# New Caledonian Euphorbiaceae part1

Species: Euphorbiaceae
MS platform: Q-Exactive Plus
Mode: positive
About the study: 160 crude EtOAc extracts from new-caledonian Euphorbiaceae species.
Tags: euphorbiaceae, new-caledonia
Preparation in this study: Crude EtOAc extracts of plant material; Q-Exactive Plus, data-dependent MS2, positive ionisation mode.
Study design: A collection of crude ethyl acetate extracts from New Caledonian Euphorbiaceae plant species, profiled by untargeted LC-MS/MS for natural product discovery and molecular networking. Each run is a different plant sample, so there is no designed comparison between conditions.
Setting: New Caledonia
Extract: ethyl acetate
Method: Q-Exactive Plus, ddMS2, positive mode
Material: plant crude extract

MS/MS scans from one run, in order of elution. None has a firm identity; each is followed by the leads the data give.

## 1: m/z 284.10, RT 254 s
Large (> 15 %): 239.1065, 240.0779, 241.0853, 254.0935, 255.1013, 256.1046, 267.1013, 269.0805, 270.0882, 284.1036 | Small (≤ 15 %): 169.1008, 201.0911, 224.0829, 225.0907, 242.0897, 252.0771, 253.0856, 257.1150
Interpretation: Reads as calcium adduct ion (CaC12H22NO2S+). Estimated probability 0.59.

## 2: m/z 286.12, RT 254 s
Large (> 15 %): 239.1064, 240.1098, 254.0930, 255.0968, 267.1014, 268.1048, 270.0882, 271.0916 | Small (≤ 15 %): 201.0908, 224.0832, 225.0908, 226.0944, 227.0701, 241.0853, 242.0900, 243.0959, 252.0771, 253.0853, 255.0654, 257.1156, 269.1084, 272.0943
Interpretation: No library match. Formula: undetermined.

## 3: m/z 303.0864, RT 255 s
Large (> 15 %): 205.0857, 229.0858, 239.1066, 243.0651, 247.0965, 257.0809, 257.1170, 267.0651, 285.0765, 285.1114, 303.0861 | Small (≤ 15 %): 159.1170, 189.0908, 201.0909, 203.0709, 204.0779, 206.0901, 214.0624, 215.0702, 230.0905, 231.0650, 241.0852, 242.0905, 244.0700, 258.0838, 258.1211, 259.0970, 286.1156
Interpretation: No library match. Formula: undetermined.

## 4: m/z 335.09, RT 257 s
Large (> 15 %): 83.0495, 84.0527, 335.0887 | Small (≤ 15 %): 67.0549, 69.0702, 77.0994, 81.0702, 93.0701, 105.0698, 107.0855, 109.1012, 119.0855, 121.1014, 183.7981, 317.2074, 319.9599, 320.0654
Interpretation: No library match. Formula: undetermined. Low-mass fragments fit 119.0855 C9H11+, 109.1012 C8H13+, 107.0855 C8H11+, 105.0698 C8H9+, 93.0701 C7H9+, 83.0495 C5H7O+, 81.0702 C6H9+, 69.0702 C5H9+, 67.0549 C5H7+.

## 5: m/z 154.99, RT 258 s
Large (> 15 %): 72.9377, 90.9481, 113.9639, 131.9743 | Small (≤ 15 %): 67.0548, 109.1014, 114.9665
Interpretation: Reads as inorganic or metal-containing ion. Estimated probability 0.80.

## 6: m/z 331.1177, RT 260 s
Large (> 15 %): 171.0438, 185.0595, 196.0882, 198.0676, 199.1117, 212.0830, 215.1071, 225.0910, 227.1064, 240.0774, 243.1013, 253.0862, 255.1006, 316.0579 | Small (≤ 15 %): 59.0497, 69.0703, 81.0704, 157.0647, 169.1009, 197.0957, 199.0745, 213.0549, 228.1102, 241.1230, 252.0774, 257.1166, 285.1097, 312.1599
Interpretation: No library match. Formula: undetermined. Low-mass fragments fit 169.1009 C13H13+, 81.0704 C6H9+, 69.0703 C5H9+, 59.0497 C3H7O+.

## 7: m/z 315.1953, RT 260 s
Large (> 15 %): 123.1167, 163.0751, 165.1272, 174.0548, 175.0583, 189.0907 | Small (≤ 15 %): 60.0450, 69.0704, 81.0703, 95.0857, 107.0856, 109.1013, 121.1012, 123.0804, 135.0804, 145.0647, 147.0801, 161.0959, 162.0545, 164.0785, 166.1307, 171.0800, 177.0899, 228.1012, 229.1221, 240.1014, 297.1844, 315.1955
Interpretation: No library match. Formula: undetermined. Low-mass fragments fit 123.1167 C9H15+, 81.0703 C6H9+, 60.0450 C2H6NO+.

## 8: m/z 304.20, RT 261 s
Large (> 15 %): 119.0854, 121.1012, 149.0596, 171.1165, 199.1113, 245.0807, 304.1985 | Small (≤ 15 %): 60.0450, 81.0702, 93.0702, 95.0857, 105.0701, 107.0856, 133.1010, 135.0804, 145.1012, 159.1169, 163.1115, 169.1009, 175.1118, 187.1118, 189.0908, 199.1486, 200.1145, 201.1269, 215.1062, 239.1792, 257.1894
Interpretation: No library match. Formula: undetermined. Low-mass fragments fit 171.1165 C13H15+, 169.1009 C13H13+, 159.1169 C12H15+, 145.1012 C11H13+, 133.1010 C10H13+, 119.0854 C9H11+, 107.0856 C8H11+, 105.0701 C8H9+, 95.0857 C7H11+, 93.0702 C7H9+, 81.0702 C6H9+, 60.0450 C2H6NO+.
